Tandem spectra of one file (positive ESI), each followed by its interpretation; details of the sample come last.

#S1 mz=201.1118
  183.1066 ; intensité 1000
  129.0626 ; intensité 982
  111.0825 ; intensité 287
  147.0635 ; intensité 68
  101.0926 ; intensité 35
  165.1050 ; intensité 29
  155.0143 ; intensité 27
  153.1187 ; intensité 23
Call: Tentative composition C10H17O4+. This scan alone may not settle the call. Some main peaks are unassigned, so the spectrum may be mixed. Eluted at 6.4 min.

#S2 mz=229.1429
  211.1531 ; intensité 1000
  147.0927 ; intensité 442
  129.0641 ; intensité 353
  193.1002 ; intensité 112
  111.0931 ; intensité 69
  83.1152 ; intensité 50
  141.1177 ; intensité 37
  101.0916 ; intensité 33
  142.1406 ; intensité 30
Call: Tentative composition C12H21O4+. This scan alone may not settle the call. Some main peaks are unassigned, so the spectrum may be mixed. Eluted at 6.5 min.

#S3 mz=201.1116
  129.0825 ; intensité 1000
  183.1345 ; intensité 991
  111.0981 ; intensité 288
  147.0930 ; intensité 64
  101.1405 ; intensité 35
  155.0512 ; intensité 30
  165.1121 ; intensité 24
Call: Tentative composition C10H17O4+. This scan alone may not settle the call. Some main peaks are unassigned, so the spectrum may be mixed. Eluted at 6.5 min.

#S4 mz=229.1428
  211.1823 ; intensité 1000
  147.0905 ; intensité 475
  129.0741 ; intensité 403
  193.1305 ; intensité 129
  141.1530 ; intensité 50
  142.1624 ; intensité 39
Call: Ion formula C12H21O4+; adduct and structure open. This scan alone may not settle the call. Some main peaks are unassigned, so the spectrum may be mixed. Eluted at 6.5 min.

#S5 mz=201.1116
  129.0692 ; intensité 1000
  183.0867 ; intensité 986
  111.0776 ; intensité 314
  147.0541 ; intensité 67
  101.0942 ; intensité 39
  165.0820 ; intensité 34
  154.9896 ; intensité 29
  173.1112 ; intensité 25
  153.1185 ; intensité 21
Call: Tentative composition C10H17O4+. This scan alone may not settle the call. Some main peaks are unassigned, so the spectrum may be mixed. Eluted at 6.5 min.

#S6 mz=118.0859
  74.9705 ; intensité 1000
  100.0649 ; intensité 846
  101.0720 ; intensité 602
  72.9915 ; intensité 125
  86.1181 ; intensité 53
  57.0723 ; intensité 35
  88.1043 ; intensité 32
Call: Tentative composition C5H12NO2+. This scan alone may not settle the call. Some main peaks are unassigned, so the spectrum may be mixed. Eluted at 6.5 min.

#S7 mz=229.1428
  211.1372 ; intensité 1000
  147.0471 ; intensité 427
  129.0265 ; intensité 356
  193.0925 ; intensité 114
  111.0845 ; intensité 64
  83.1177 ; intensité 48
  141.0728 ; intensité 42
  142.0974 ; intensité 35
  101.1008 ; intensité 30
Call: Ion formula C12H21O4+; adduct and structure open. This scan alone may not settle the call. Some main peaks are unassigned, so the spectrum may be mixed. Eluted at 6.5 min.

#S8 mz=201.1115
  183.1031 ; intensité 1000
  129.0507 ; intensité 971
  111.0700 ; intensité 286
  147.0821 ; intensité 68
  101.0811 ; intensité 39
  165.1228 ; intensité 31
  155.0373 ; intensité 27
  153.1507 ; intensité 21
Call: Tentative composition C10H17O4+. This scan alone may not settle the call. Some main peaks are unassigned, so the spectrum may be mixed. Eluted at 6.5 min.

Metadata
Organism: Homo sapiens
Instrument: LTQ Orbitrap Velos (Thermo Scientific)
Study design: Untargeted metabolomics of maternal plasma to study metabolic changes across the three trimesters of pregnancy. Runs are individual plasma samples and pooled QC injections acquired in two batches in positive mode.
Material: maternal plasma
Study: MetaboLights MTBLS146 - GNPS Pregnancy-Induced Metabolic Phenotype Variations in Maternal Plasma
